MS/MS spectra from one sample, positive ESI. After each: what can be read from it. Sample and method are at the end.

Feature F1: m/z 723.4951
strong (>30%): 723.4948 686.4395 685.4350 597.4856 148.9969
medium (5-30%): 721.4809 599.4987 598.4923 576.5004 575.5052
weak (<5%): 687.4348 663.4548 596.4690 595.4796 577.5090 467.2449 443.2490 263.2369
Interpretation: Best ion formula, uncertain: C39H73NaO8P+. tR 709 s.

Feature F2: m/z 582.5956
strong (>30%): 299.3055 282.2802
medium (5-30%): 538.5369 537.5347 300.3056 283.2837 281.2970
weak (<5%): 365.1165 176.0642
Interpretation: [M+NH4]+ of C36H72N2O2; probably N-[2-(hexadecanoylamino)ethyl]octadecanamide, CCCCCCCCCCCCCCCCCC(=O)NCCNC(=O)CCCCCCCCCCCCCCC or a near isomer. (p = 0.71). tR 718 s.
Structure candidates for C36H72N2O2 [M+NH4]+, most likely first: N-[2-(hexadecanoylamino)ethyl]octadecanamide, CCCCCCCCCCCCCCCCCC(=O)NCCNC(=O)CCCCCCCCCCCCCCC: 0.71; other: 0.29
Assigned peaks: 282.2802 C18H36NO+; 299.3055 C18H39N2O+; 537.5347 C34H69N2O2+ (C2H7N lost)

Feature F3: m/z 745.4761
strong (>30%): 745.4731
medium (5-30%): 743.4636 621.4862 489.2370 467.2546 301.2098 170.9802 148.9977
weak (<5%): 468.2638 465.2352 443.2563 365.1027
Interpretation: Ion C41H71NaO8P+, likely [M+Na]+ of C41H71O8P; structure open. Class: Glycerophospholipids. A better scan would help confirm this. (p = 0.88). tR 712 s.
Structure candidates for C41H71O8P [M+Na]+, most likely first: CCC=CCC=CCC=CCCCCCCCC(=O)OC(COC(=O)CCCCCCCC=CCC=CCCCCC)COP(=O)(O)OCC: 0.30; other: 0.70
Assigned peaks: 148.9977 C2H7NaO4P+; 443.2563 C23H40O6P+; 465.2352 C23H39NaO6P+; 468.2638 C25H41O6P+•; 489.2370 C25H39NaO6P+; 621.4862 C39H66NaO4+; 745.4731 precursor

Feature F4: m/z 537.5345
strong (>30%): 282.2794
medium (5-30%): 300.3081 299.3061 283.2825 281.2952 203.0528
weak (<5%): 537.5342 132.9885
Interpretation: [M+H]+ of C34H68N2O2; a weak lead is N-[2-(hexadecanoylamino)ethyl]hexadecanamide, CCCCCCCCCCCCCCCC(=O)NCCNC(=O)CCCCCCCCCCCCCCC or something close to it. Class: Fatty Acyls. (p = 0.68). tR 717 s.
Structure candidates for C34H68N2O2 [M+H]+, most likely first: N-[2-(hexadecanoylamino)ethyl]hexadecanamide, CCCCCCCCCCCCCCCC(=O)NCCNC(=O)CCCCCCCCCCCCCCC: 0.68; other: 0.32
Assigned peaks: 281.2952 C18H37N2+; 282.2794 C18H36NO+; 299.3061 C18H39N2O+; 537.5342 precursor

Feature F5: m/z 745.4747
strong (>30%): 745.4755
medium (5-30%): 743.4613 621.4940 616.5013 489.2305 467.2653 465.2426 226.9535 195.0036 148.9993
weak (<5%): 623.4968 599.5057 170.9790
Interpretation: Ion C41H71NaO8P+, likely [M+Na]+ of C41H71O8P; structure open. Class: Glycerophospholipids. A better scan would help confirm this. (p = 0.86). tR 724 s.
Structure candidates for C41H71O8P [M+Na]+, most likely first: CCC=CCC=CCC=CCCCCCCCC(=O)OC(COC(=O)CCCCCCCC=CCC=CCCCCC)COP(=O)(O)OCC: 0.30; other: 0.70
Assigned peaks: 599.5057 C39H67O4+; 623.4968 C39H68NaO4+; 745.4755 precursor

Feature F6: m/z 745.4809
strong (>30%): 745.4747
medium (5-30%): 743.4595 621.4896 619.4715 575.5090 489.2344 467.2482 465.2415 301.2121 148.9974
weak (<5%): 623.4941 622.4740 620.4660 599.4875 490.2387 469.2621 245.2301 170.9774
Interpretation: Ion C41H71NaO8P+, likely [M+Na]+ of C41H71O8P; structure open. Class: Glycerophospholipids. A better scan would help confirm this. (p = 0.81). tR 681 s.
Structure candidates for C41H71O8P [M+Na]+, most likely first: CCC=CCC=CCC=CCCCCCCCC(=O)OC(COC(=O)CCCCCCCC=CCC=CCCCCC)COP(=O)(O)OCC: 0.30; other: 0.70
Assigned peaks: 148.9974 C2H7NaO4P+; 301.2121 C18H30NaO2+; 465.2415 C25H38O6P+; 489.2344 C25H39NaO6P+; 745.4747 precursor

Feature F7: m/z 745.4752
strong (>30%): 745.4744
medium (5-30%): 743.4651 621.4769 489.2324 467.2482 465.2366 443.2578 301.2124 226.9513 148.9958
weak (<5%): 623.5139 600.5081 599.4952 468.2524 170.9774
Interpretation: Composition C41H71NaO8P+; not identified further. A better scan would help confirm this. tR 719 s.

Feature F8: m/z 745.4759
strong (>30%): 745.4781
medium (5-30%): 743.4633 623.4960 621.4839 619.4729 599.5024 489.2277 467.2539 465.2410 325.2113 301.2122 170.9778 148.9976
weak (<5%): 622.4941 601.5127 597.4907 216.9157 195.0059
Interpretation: Ion C41H71NaO8P+, likely [M+Na]+ of C41H71O8P; structure open. Class: Glycerophospholipids. A better scan would help confirm this. (p = 0.88). tR 685 s.
Structure candidates for C41H71O8P [M+Na]+, most likely first: CCC=CCC=CCC=CCCCCCCCC(=O)OC(COC(=O)CCCCCCCC=CCC=CCCCCC)COP(=O)(O)OCC: 0.30; other: 0.70
Assigned peaks: 148.9976 C2H7NaO4P+; 301.2122 C18H30NaO2+; 465.2410 C25H38O6P+; 621.4839 C39H66NaO4+; 622.4941 C39H67NaO4+•; 623.4960 C39H68NaO4+; 745.4781 precursor

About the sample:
Source given for the study: food metagenome
MS platform: maXis
Sample metadata: material: Onions_mature_raw; method: C18 reverse phase UHPLC, ESI positive, Bruker maXis impact HD; setting: solid material, frozen; food category: food_source_plant; extract: ethanol-water (19:1)
Dataset: GFOP - Food - Beverage - Data set 1
Accession: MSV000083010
